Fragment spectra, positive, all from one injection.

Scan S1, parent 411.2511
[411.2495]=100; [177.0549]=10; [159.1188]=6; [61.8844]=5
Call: Best ion formula, uncertain: C24H36NaO4+. Observed at 4.1 min.

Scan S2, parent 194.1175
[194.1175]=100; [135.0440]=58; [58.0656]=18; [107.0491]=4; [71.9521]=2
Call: Tentatively (4-carboxyphenyl)methyl-trimethylazanium, C[N+](C)(C)Cc1ccc(C(=O)O)cc1 (C11H16NO2, [M]+). Confidence 0.58. Observed at 4.1 min.
Candidates for C11H16NO2 [M]+, with the chance of each: (4-carboxyphenyl)methyl-trimethylazanium, C[N+](C)(C)Cc1ccc(C(=O)O)cc1: 0.58 | (3-carboxyphenyl)methyl-trimethylazanium, C[N+](C)(C)Cc1cccc(C(=O)O)c1: 0.06 | something else: 0.36
Peaks: 194.1175 precursor | 135.0440 C8H7O2+ | 107.0491 C7H7O+ | 58.0656 C3H8N+

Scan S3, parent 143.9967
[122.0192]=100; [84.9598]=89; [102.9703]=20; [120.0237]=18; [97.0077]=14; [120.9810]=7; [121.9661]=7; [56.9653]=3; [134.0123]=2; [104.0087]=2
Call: Reads as inorganic or metal-containing ion. A better scan would help confirm this. Confidence 0.78. Observed at 4.1 min.

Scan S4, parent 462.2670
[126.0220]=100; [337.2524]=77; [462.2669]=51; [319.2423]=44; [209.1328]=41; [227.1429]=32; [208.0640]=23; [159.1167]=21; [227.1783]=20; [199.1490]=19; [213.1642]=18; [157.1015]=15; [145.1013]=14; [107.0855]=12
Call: Best ion formula, uncertain: C26H40NO4S+. Confidence 0.64. Observed at 4.1 min.
Peaks: 462.2669 precursor | 337.2524 C24H33O+ | 319.2423 C24H31+ | 227.1429 C16H19O+ | 213.1642 C16H21+ | 209.1328 C16H17+ | 208.0640 C7H14NO4S+ | 199.1490 C15H19+ | 159.1167 C12H15+ | 157.1015 C12H13+ | 145.1013 C11H13+ | 126.0220 C2H8NO3S+ | 107.0855 C8H11+

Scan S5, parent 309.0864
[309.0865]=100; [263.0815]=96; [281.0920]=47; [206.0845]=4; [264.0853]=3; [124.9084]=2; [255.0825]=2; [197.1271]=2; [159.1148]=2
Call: [M+H]+ of C17H12N2O4, probably Flazin, O=C(O)c1cc2c([nH]c3ccccc32)c(-c2ccc(CO)o2)n1. Confidence 0.74. Observed at 3.8 min.
Candidates for C17H12N2O4 [M+H]+, with the chance of each: Flazin, O=C(O)c1cc2c([nH]c3ccccc32)c(-c2ccc(CO)o2)n1: 0.74 | something else: 0.26
Peaks: 309.0865 precursor | 281.0920 C16H13N2O3+ | 263.0815 C16H11N2O2+

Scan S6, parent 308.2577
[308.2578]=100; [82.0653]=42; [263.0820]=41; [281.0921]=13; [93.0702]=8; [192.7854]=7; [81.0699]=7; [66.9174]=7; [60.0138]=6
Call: Ion formula C19H34NO2+; adduct and structure open. A better scan would help confirm this. Observed at 3.9 min.

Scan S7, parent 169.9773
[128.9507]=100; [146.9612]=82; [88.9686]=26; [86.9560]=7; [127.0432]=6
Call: Reads as inorganic or metal-containing ion. Confidence 0.80. Observed at 3.9 min.

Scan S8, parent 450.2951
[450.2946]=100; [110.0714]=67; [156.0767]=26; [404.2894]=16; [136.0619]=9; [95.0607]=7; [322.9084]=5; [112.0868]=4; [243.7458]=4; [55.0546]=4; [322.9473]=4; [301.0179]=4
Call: C24H40N3O5+; most likely C24H39N3O5 as [M+H]+. No structure assigned. Likely class: Carboxylic acids and derivatives. A better scan would help confirm this. Confidence 0.73. Observed at 3.9 min.
Peaks: 450.2946 precursor | 404.2894 C23H38N3O3+ | 156.0767 C6H10N3O2+ | 112.0868 C5H10N3+ | 110.0714 C5H8N3+ | 95.0607 C5H7N2+ | 55.0546 C4H7+

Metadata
Source: Mus musculus
Acquired on: Q Exactive
Study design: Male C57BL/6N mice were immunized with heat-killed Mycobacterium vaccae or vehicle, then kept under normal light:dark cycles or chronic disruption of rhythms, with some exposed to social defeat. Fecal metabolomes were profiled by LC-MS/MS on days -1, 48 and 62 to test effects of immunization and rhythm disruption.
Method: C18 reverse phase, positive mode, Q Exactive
Strain: C57BL/6N
Latitude and longitude as deposited: 40.10 N, 107.25 W
Material: feces
Treatment: vehicle (borate-buffered saline)
Time: day -1
Setting: chronic disruption of rhythms
Social defeat: SD
Project: ONR Primary - Stool
